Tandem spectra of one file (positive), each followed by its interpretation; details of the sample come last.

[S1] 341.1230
217.086 [650][C13H13O3+]  231.102 [529][C14H15O3+]  259.096 [709][C15H15O4+ (CH6O4 lost)]  263.091 [578][C14H15O5+ (C2H6O3 lost)]  277.106 [1000]  295.115 [669]  305.100 [740]  309.110 [716]
323.112 [817][C16H19O7+ (H2O lost)]  341.120 [558][C16H21O8+ (precursor)]
Assignment: Likely formula C16H20O8 ([M+H]+, ion C16H21O8+). Estimated probability 0.90. It comes off at 555 s.

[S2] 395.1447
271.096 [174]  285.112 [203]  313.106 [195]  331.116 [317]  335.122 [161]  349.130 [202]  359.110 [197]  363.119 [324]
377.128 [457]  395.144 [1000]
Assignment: Precursor loses CH4O to 363.119. No confident formula. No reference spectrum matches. It comes off at 549 s.

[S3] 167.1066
93.070 [160][C7H9+ (C3H6O2 lost)]  107.086 [258][C8H11+ (C2H4O2 lost)]  109.065 [163][C7H9O+ (C3H6O lost)]  121.065 [146][C8H9O+ (C2H6O lost)]  121.101 [289][C9H13+ (CH2O2 lost)]  125.060 [189][C7H9O2+ (C3H6 lost)]  139.075 [193][C8H11O2+ (C2H4 lost)]  149.023 [1000]
149.096 [198][C10H13O+ (H2O lost)]  167.107 [877][C10H15O2+ (precursor)]
Assignment: Likely formula C10H14O2 ([M+H]+, ion C10H15O2+). Estimated probability 0.78. It comes off at 561 s.

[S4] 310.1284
232.097 [100][C13H14NO3+ (C2H6O3 lost)]  246.112 [86][C14H16NO3+ (CH2O2 + H2O lost)]  264.123 [99][C14H18NO4+ (CH2O2 lost)]  278.066 [94]  278.103 [390][C14H16NO5+ (CH4O lost)]  278.138 [80]  292.082 [210]  292.117 [366][C15H18NO5+ (H2O lost)]
292.153 [126]  310.128 [1000][C15H20NO6+ (precursor)]
Assignment: Likely formula C15H19NO6 ([M+H]+, ion C15H20NO6+). Estimated probability 0.84. It comes off at 545 s.

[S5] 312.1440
165.091 [59][C10H13O2+]  175.075 [111][C11H11O2+]  207.102 [135][C12H15O3+]  234.112 [68][C13H16NO3+ (C2H6O3 lost)]  266.102 [56]  266.139 [257][C14H20NO4+ (CH2O2 lost)]  280.117 [70][C14H18NO5+ (CH4O lost)]  294.097 [126]
294.133 [106][C15H20NO5+ (H2O lost)]  312.144 [1000][C15H22NO6+ (precursor)]
Assignment: Likely formula C15H21NO6 ([M+H]+, ion C15H22NO6+). Estimated probability 0.89. It comes off at 560 s.
Ranked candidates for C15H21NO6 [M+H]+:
  Domoic acid, CC(=CC=CC(C)C(=O)O)C1CNC(C(=O)O)C1CC(=O)O (0.21)
  something else (0.79)

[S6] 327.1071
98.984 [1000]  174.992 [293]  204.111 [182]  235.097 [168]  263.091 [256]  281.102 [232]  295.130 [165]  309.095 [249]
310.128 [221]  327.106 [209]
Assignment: Likely formula C15H18O8 ([M+H]+, ion C15H19O8+). It comes off at 547 s.

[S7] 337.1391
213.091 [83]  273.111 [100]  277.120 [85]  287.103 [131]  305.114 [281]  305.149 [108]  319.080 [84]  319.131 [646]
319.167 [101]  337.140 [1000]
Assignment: The ion is C16H21N2O6+. It comes off at 560 s.

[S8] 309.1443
189.091 [71][C12H13O2+]  203.070 [81][C12H11O3+]  217.087 [82][C13H13O3+ (C2H8N2O2 lost)]  245.117 [85]  264.123 [82][C14H18NO4+ (CH3NO lost)]  277.119 [172][C14H17N2O4+ (CH4O lost)]  291.099 [88]  291.137 [156]
292.118 [149][C15H18NO5+ (NH3 lost)]  309.146 [1000][C15H21N2O5+ (precursor)]
Assignment: Best ion formula, uncertain: C15H21N2O5+. Estimated probability 0.81. It comes off at 552 s.

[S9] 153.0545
93.070 [451]  95.049 [440][C6H7O+ (C2H2O2 lost)]  107.086 [459]  109.101 [270]  111.044 [1000][C6H7O2+ (C2H2O lost)]  111.080 [215]  125.060 [912][C7H9O2+ (CO lost)]  135.081 [314]
135.117 [303]  153.055 [940][C8H9O3+ (precursor)]
Assignment: Likely formula C8H8O3 ([M+H]+, ion C8H9O3+). Estimated probability 0.75. It comes off at 560 s.

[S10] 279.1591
57.070 [50][C4H9+]  149.023 [1000][C8H5O3+]  167.034 [34]  205.086 [36]  219.065 [22]  219.102 [17]  219.113 [20]  233.118 [17]
247.108 [51]  261.124 [67]
Assignment: Tentatively Dibutyl phthalate, CCCCOC(=O)c1ccccc1C(=O)OCCCC or a related isomer (C16H22O4, [M+H]+). Class: Benzene and substituted derivatives. Estimated probability 0.56. It comes off at 546 s.
Ranked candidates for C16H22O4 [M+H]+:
  Dibutyl phthalate, CCCCOC(=O)c1ccccc1C(=O)OCCCC (0.56)
  Diisobutyl phthalate, CC(C)COC(=O)c1ccccc1C(=O)OCC(C)C (0.08)
  Octyl hydrogen phthalate, CCCCCCCCOC(=O)c1ccccc1C(=O)O (0.06)
  Butyl isobutyl phthalate, CCCCOC(=O)c1ccccc1C(=O)OCC(C)C (0.04)
  something else (0.26)

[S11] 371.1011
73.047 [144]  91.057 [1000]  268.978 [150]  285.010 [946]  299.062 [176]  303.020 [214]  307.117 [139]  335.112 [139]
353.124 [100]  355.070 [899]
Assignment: Tentatively COC(=O)CCN1CCN(c2cccc(SC(F)(F)F)c2)CC1 or a related isomer (C15H19F3N2O2S, [M+Na]+). It comes off at 544 s.

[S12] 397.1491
259.096 [473][C15H15O4+]  273.112 [455][C16H17O4+]  315.122 [419][C18H19O5+ (CH6O4 lost)]  333.095 [728]  333.130 [473]  351.105 [559]  361.126 [604]  365.133 [654]
379.102 [1000]  379.146 [877]
Assignment: Likely formula C19H24O9 ([M+H]+, ion C19H25O9+). Estimated probability 0.94. It comes off at 562 s.

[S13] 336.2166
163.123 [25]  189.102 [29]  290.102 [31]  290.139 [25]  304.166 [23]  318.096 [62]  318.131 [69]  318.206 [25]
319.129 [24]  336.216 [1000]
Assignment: Likely metal adduct ion. Estimated probability 0.59. It comes off at 561 s.

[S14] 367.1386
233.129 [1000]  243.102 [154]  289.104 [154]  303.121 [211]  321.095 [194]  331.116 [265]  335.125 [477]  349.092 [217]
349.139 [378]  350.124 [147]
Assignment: The ion is C18H23O8+. This scan alone may not settle the call. It comes off at 544 s.

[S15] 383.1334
273.112 [587][C16H17O4+]  301.106 [667]  305.098 [557]  319.116 [1000]  337.089 [516]  337.124 [534]  347.110 [739]  351.121 [712]
365.085 [602]  365.126 [925]
Assignment: Likely formula C18H22O9 ([M+H]+, ion C18H23O9+). This scan alone may not settle the call. Estimated probability 0.83. It comes off at 557 s.

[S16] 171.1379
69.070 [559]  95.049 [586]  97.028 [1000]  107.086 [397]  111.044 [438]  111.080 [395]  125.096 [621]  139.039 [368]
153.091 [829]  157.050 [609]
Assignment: Likely formula C10H18O2 ([M+H]+, ion C10H19O2+). It comes off at 546 s.

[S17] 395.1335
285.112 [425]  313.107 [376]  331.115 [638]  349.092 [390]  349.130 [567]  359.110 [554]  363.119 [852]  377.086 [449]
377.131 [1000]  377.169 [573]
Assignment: The ion is C19H23O9+. This scan alone may not settle the call. It comes off at 555 s.

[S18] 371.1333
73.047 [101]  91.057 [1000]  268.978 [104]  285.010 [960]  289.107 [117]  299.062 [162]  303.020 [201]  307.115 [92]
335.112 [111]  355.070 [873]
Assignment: Likely siloxane background ion. Estimated probability 0.95. It comes off at 559 s.

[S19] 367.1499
233.129 [916][C13H17N2O2+]  303.120 [157][C12H19N2O7+ (C5H4 lost)]  321.095 [161]  331.115 [173]  335.124 [431][C16H19N2O6+ (CH4O lost)]  349.088 [176]  349.130 [214]  349.139 [206][C17H21N2O6+ (H2O lost)]
349.177 [173]  367.153 [1000][C17H23N2O7+ (precursor)]
Assignment: Best ion formula, uncertain: C17H23N2O7+. This ion alone may not settle the call. Estimated probability 0.62. It comes off at 550 s.

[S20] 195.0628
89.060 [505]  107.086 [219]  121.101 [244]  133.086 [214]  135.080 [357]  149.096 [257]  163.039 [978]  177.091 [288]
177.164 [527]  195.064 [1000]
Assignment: The ion is C8H12NaO4+. This ion alone may not settle the call. It comes off at 563 s.

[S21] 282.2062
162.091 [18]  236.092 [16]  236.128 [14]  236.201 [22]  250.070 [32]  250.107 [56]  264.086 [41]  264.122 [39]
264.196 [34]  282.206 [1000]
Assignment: Best ion formula, uncertain: C16H28NO3+. The call may need more than this one scan. It comes off at 559 s.

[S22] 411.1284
259.097 [371][C15H15O4+]  301.107 [365][C17H17O5+]  333.098 [409][C17H17O7+ (C2H6O3 lost)]  347.110 [495]  365.125 [420]  375.108 [412][C19H19O8+ (2 H2O lost)]  379.115 [510]  379.151 [455]
393.121 [1000]  393.165 [400]
Assignment: Likely formula C19H22O10 ([M+H]+, ion C19H23O10+). Estimated probability 0.87. It comes off at 551 s.

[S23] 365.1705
301.105 [61]  305.113 [34][C15H17N2O5+ (C3H8O lost)]  315.134 [106][C17H19N2O4+ (CH6O2 lost)]  319.118 [55][C17H19O6+ (CH6N2 lost)]  329.100 [37]  333.110 [82]  333.144 [120][C17H21N2O5+ (CH4O lost)]  347.123 [79]
347.161 [396][C18H23N2O5+ (H2O lost)]  365.171 [1000][C18H25N2O6+ (precursor)]
Assignment: Best ion formula, uncertain: C18H25N2O6+. The call may need more than this one scan. Estimated probability 0.64. It comes off at 559 s.

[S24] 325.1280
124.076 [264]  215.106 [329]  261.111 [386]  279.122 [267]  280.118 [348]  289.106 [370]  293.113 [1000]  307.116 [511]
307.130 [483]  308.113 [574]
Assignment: Likely formula C16H20O7 ([M+H]+, ion C16H21O7+). It comes off at 556 s.

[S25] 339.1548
275.091 [127][C15H15O5+ (CH8N2O lost)]  275.126 [116]  293.099 [131]  303.085 [108]  307.092 [113]  307.129 [280][C15H19N2O5+ (CH4O lost)]  321.096 [132]  321.144 [246][C16H21N2O5+ (H2O lost)]
322.127 [152]  339.155 [1000][C16H23N2O6+ (precursor)]
Assignment: Best ion formula, uncertain: C16H23N2O6+. Estimated probability 0.54. It comes off at 556 s.

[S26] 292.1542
73.039 [11]  190.086 [14][C11H12NO2+]  214.086 [31][C13H12NO2+ (C3H10O2 lost)]  232.096 [15][C13H14NO3+ (C3H8O lost)]  246.112 [14][C14H16NO3+ (C2H6O lost)]  260.091 [15]  260.128 [12][C15H18NO3+ (CH4O lost)]  274.107 [57]
274.143 [16]  292.154 [1000][C16H22NO4+ (precursor)]
Assignment: The ion is C16H22NO4+. Estimated probability 0.99. It comes off at 552 s.

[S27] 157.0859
69.070 [1000][C5H9+ (C3H4O3 lost)]  93.070 [476][C7H9+ (CH2O2 + H2O lost)]  97.065 [819][C6H9O+ (C2H4O2 lost)]  97.101 [509]  111.080 [618][C7H11O+ (CH2O2 lost)]  111.117 [354]  121.101 [480]  139.039 [847]
139.075 [628][C8H11O2+ (H2O lost)]  139.112 [756]
Assignment: Likely formula C8H12O3 ([M+H]+, ion C8H13O3+). Estimated probability 0.75. It comes off at 560 s.

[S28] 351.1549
146.060 [71][C9H8NO+]  287.126 [65]  291.136 [66]  305.102 [78][C16H17O6+ (CH6N2 lost)]  319.093 [61]  319.129 [443][C16H19N2O5+ (CH4O lost)]  333.096 [61]  333.144 [179][C17H21N2O5+ (H2O lost)]
334.128 [66]  351.155 [1000][C17H23N2O6+ (precursor)]
Assignment: Best ion formula, uncertain: C17H23N2O6+. This scan alone may not settle the call. Estimated probability 0.74. It comes off at 545 s.

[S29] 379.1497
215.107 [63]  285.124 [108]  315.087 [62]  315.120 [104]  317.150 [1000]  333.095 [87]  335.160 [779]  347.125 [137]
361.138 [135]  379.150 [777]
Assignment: Precursor loses H2O to 361.138, CO2 to 335.160. Candidate ion formulas, none certain: C18H23N2O7+ 0.73. The first would be C18H22N2O7 as [M+H]+. Under C18H23N2O7+: peaks explained: 335.160 C17H23N2O5+, 317.150 C17H21N2O4+, 315.087 C17H15O6+, 285.124 C16H17N2O3+, 215.107 C14H15O2+. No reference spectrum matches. It comes off at 554 s.

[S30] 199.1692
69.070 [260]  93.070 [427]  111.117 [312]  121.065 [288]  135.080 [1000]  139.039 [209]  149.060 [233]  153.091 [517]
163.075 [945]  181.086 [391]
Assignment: Likely formula C12H22O2 ([M+H]+, ion C12H23O2+). Some main peaks are unassigned, so the spectrum may be mixed. It comes off at 555 s.

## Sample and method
Listed for the study as a whole: Synechococcus, environmental samples
Acquired on: Q Exactive HF
Study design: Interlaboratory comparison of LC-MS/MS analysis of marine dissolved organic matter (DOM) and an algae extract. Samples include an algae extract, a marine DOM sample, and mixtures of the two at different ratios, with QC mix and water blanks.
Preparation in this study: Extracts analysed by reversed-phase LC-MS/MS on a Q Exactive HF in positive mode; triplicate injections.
Method: positive mode LC-MS/MS, Q Exactive HF
Data set: DOM Interlab-LCMS 2021 - Lab24
Repository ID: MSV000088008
